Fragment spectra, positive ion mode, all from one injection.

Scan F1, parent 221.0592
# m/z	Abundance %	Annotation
44.9502	5
52.9577	5
59.9012	6
80.8834	5
97.9662	6
100.9875	8
107.0601	37	C6H7N2+
107.0832	5
108.0671	77
109.0704	10
110.0662	5
113.0157	7	C6H6Cl+
118.9191	6
120.0787	16
129.9524	7
133.0799	5
139.1229	6
140.9199	5
141.9620	6
144.0519	6
149.0775	6
154.9409	5
158.0701	10	C9H8N3+
159.0768	19
160.0859	13	C9H10N3+
162.9019	6
169.0582	26
170.0688	12
182.9741	5
183.0682	5
185.0818	100	C10H9N4+
186.0892	93
187.0905	11
194.9489	6
218.8887	6
221.0576	27	precursor
Annotation: Ion C10H10ClN4+, likely [M+H]+ of C10H9ClN4; structure open. Confidence 0.77. It comes off at 43 s.
Chance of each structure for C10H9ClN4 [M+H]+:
  4-N-(6-chloropyridazin-3-yl)benzene-1,4-diamine, Nc1ccc(Nc2ccc(Cl)nn2)cc1 22%
  other 78%

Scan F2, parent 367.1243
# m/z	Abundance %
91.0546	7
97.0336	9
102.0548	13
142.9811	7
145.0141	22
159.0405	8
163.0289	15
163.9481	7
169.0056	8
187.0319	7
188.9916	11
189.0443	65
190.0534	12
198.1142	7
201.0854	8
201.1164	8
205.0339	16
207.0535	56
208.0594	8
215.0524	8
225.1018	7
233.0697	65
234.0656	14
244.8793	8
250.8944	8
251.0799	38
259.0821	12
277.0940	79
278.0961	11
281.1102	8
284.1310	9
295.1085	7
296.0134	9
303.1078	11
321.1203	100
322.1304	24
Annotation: Mass differences fit CH2O2 to 321.1203, CH2O2 + H2O to 303.1078. Small ions: 102.0548 C4H8NO2+, 91.0546 C7H7+. Tentative formulas, best first: C18H18F3N2O3+, score 0.24. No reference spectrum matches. It comes off at 116 s.

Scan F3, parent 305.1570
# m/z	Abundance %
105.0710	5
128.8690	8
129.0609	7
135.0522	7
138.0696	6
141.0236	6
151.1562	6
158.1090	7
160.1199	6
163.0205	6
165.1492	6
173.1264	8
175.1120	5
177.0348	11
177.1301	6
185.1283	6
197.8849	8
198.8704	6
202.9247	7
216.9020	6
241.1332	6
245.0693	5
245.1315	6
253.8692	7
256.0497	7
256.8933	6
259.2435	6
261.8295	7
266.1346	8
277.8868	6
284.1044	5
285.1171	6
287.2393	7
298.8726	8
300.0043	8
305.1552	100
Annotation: Tentative composition C12H26NaO7+. The call may need more than this one scan. It comes off at 135 s.

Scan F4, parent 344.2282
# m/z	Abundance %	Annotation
89.0573	9
100.9914	9
120.0745	8
130.0520	8
131.0627	8
133.0855	100	C6H13O3+
138.0230	8
139.0923	8
142.1045	9
143.0824	9
151.0924	10
155.0447	11
156.1034	9
158.0616	8
160.0948	11
162.2111	9
177.0693	8
177.1104	61	C8H17O4+
183.0799	20
188.0638	17
195.0977	13
195.1214	15	C8H19O5+
196.1356	8
200.1424	8
203.8773	9
211.0491	10
229.9050	8
231.9530	8
239.1400	8
243.0013	10
250.9953	8
285.1608	9
293.0968	9
294.0572	8
314.1913	10
327.2069	26
Annotation: Tentatively heptaethylene glycol, OCCOCCOCCOCCOCCOCCOCCO (C14H30O8, [M+NH4]+). Confidence 0.58. It comes off at 147 s.
Chance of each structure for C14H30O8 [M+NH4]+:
  heptaethylene glycol, OCCOCCOCCOCCOCCOCCOCCO 58%
  other 42%

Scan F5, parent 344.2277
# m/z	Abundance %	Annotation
89.0577	7
110.0695	13
131.0678	4
133.0846	100	C6H13O3+
134.0895	7
159.0885	5
161.0643	7
170.0595	5
177.1117	58	C8H17O4+
178.0676	4
178.1213	6	C11H16NO+
183.0770	27
195.1189	10
221.1391	7
233.0671	5
239.1501	6	C10H23O6+
240.1483	5
283.1752	5	C12H27O7+
292.1035	4
312.1822	4
327.2035	26
328.2009	6
Annotation: Tentatively heptaethylene glycol, OCCOCCOCCOCCOCCOCCOCCO (C14H30O8, [M+NH4]+). Confidence 0.58. It comes off at 162 s.
Chance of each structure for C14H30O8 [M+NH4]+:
  heptaethylene glycol, OCCOCCOCCOCCOCCOCCOCCO 58%
  other 42%

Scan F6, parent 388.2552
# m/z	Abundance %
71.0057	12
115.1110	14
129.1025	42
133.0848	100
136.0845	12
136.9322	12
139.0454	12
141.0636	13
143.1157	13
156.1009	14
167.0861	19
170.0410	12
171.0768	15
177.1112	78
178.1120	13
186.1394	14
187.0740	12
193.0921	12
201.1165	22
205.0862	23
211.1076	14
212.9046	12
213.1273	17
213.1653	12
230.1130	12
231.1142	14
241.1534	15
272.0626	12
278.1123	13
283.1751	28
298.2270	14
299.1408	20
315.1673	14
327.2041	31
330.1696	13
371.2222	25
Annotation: Tentative composition C16H38NO9+. A better scan would help confirm this. It comes off at 175 s.

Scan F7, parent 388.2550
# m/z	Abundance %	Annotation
89.0609	6
133.0859	100	C6H13O3+ from *CCOCCOCCO
134.0894	6
177.1108	53	C8H17O4+ from *CCOCCOCCOCCO
205.0904	14
221.1392	6
283.1741	5	C12H27O7+ from *OCCOCCOCCOCCOCCOCCO
327.2011	8	C14H31O8+ from *OCCOCCOCCOCCOCCOCCOCCO
371.2288	17	C16H35O9+
Annotation: [M+NH4]+ of C16H34O9, probably Octaethylene glycol, OCCOCCOCCOCCOCCOCCOCCOCCO. Class: Organooxygen compounds. Confidence 0.88. It comes off at 185 s.
Chance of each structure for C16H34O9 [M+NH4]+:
  Octaethylene glycol, OCCOCCOCCOCCOCCOCCOCCOCCO 88%
  other 12%

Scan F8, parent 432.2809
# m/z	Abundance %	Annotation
89.0592	4	C4H9O2+ from *CCOCCO
131.0676	4
133.0853	100	C6H13O3+ from *CCOCCOCCO
134.0873	5
175.0989	4
177.1119	49	C8H17O4+ from *CCOCCOCCOCCO
178.1159	9
221.1372	12	C10H21O5+ from *CCOCCOCCOCCOCCO
227.1042	7	C15H15O2+
283.1730	5	C12H27O7+ from *OCCOCCOCCOCCOCCOCCO
371.2282	6	C16H35O9+ from *OCCOCCOCCOCCOCCOCCOCCOCCO
415.2546	16	C18H39O10+
Annotation: [M+NH4]+ of C18H38O10, probably Nonaethylene glycol, OCCOCCOCCOCCOCCOCCOCCOCCOCCO. Class: Organooxygen compounds. Confidence 0.76. It comes off at 194 s.
Chance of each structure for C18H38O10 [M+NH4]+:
  Nonaethylene glycol, OCCOCCOCCOCCOCCOCCOCCOCCOCCO 76%
  other 24%

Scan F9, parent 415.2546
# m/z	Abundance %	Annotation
89.0592	4	C4H9O2+ from *CCOCCO
110.0717	10
129.1013	9
130.1091	5
131.0672	6
133.0857	100	C6H13O3+ from *CCOCCOCCO
134.0905	17
135.0998	6
136.0759	5
157.0785	4
159.0743	5
167.0605	5
169.1299	5
175.0940	8
177.1124	43	C8H17O4+ from *CCOCCOCCOCCO
179.1316	5
184.0748	10
184.1077	4
199.1046	7
210.0339	4
218.1335	5
221.1410	6
229.1337	6
244.1485	9
248.0690	4
259.1445	6
275.1073	5
290.1742	5
291.1400	5
330.2142	5
338.1685	5
341.1835	4
342.6685	4
355.1871	7
371.2249	8	C16H35O9+
415.2537	8	precursor
Annotation: [M+H]+ of C18H38O10, probably Nonaethylene glycol, OCCOCCOCCOCCOCCOCCOCCOCCOCCO. Class: Organooxygen compounds. Confidence 0.81. It comes off at 195 s.
Chance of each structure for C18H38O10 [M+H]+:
  Nonaethylene glycol, OCCOCCOCCOCCOCCOCCOCCOCCOCCO 81%
  other 19%

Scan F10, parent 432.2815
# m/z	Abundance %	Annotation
133.0858	100	C6H13O3+ from *CCOCCOCCO
134.0900	6
175.0960	6	C8H15O4+
177.1118	51	C8H17O4+ from *CCOCCOCCOCCO
178.1138	5
221.1392	6	C10H21O5+ from *CCOCCOCCOCCOCCO
227.1034	12
371.2273	5	C16H35O9+ from *OCCOCCOCCOCCOCCOCCOCCOCCO
415.2545	23	C18H39O10+
Annotation: [M+NH4]+ of C18H38O10, probably Nonaethylene glycol, OCCOCCOCCOCCOCCOCCOCCOCCOCCO. Class: Organooxygen compounds. Confidence 0.76. It comes off at 199 s.
Chance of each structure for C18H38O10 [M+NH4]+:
  Nonaethylene glycol, OCCOCCOCCOCCOCCOCCOCCOCCOCCO 76%
  other 24%

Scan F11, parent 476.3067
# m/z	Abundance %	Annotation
110.0729	4
133.0857	100	C6H13O3+ from *CCOCCOCCO
134.0884	8
141.1031	4
175.0927	7
177.1118	64	C8H17O4+ from *CCOCCOCCOCCO
178.1138	6
221.1420	14
265.1697	4
309.1920	6
371.2325	5
415.2574	6
459.2809	19	C20H43O11+
460.2762	7	C19H42NO11+
Annotation: [M+NH4]+ of C20H42O11, probably decaethylene glycol, OCCOCCOCCOCCOCCOCCOCCOCCOCCOCCO. Class: Organooxygen compounds. Confidence 0.73. It comes off at 207 s.
Chance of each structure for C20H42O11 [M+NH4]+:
  decaethylene glycol, OCCOCCOCCOCCOCCOCCOCCOCCOCCOCCO 73%
  other 27%

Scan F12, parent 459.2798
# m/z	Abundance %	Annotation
89.0604	6	C4H9O2+ from *CCOCCO
110.0679	5
117.0901	9	C6H13O2+
129.0992	10
130.0832	5
131.0688	14	C6H11O3+
133.0856	100	C6H13O3+ from *CCOCCOCCO
134.0892	13
141.0600	5
141.1017	6
161.0629	5
161.1167	5	C8H17O3+
169.0706	6	C5H13O6+
173.0903	7
173.1227	6
175.0931	10
177.1119	50	C8H17O4+ from *CCOCCOCCOCCO
178.1199	14
179.1253	5
182.0744	5
183.1109	5
185.0882	9
195.1257	9
201.1844	5	C12H25O2+
211.1446	5
244.1431	8
263.1503	6
268.0874	5
301.0522	6
312.7557	7
341.2241	5
357.2102	5	C15H33O9+
363.1181	7
395.1979	9
418.2339	5
443.6582	5
Annotation: [M+H]+ of C20H42O11, probably decaethylene glycol, OCCOCCOCCOCCOCCOCCOCCOCCOCCOCCO. Class: Organooxygen compounds. Confidence 0.81. It comes off at 207 s.
Chance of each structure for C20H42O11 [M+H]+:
  decaethylene glycol, OCCOCCOCCOCCOCCOCCOCCOCCOCCOCCO 81%
  other 19%

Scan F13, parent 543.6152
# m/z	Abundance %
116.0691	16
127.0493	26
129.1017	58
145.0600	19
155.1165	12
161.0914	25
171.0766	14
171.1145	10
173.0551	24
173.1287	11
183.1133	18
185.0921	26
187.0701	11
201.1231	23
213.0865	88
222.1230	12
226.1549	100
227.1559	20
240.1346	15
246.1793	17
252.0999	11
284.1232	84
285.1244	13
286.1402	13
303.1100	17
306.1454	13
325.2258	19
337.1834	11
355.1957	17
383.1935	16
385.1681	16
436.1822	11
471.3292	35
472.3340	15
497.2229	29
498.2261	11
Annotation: Small ions: 116.0691 C5H10NO2+. No formula scored well. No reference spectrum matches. It comes off at 207 s.

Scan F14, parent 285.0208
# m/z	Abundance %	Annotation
92.0487	21	C6H6N+ from *c1ccc(N)cc1
108.0440	100	C6H6NO+
109.0466	7
130.0167	13	C4H5ClN3+ from *Nc1ccc(Cl)nn1
132.0145	4
156.0115	76	C6H6NO2S+ from *S(=O)(=O)c1ccc(N)cc1
157.0132	8
158.0055	5
Annotation: [M+H]+ of C10H9ClN4O2S, probably Sulfachloropyridazine, Nc1ccc(S(=O)(=O)Nc2ccc(Cl)nn2)cc1. Class: Benzene and substituted derivatives. Confidence 0.77. It comes off at 211 s.
Chance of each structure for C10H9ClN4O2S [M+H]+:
  Sulfachloropyridazine, Nc1ccc(S(=O)(=O)Nc2ccc(Cl)nn2)cc1 77%
  Sulfaclozine, Nc1ccc(S(=O)(=O)Nc2cncc(Cl)n2)cc1 4%
  other 19%

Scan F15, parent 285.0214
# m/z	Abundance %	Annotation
92.0488	16	C6H6N+ from *c1ccc(N)cc1
108.0441	100	C6H6NO+
109.0471	5
130.0165	11	C4H5ClN3+ from *Nc1ccc(Cl)nn1
156.0112	72	C6H6NO2S+ from *S(=O)(=O)c1ccc(N)cc1
157.0140	5
Annotation: [M+H]+ of C10H9ClN4O2S, probably Sulfachloropyridazine, Nc1ccc(S(=O)(=O)Nc2ccc(Cl)nn2)cc1. Class: Benzene and substituted derivatives. Confidence 0.78. It comes off at 219 s.
Chance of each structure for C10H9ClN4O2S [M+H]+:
  Sulfachloropyridazine, Nc1ccc(S(=O)(=O)Nc2ccc(Cl)nn2)cc1 78%
  Sulfaclozine, Nc1ccc(S(=O)(=O)Nc2cncc(Cl)n2)cc1 4%
  other 18%

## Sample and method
Source: Homo sapiens
MS platform: maXis
Preparation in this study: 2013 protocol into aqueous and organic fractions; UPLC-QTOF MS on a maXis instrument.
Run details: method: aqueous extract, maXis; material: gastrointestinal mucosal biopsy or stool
Project: Human dataset
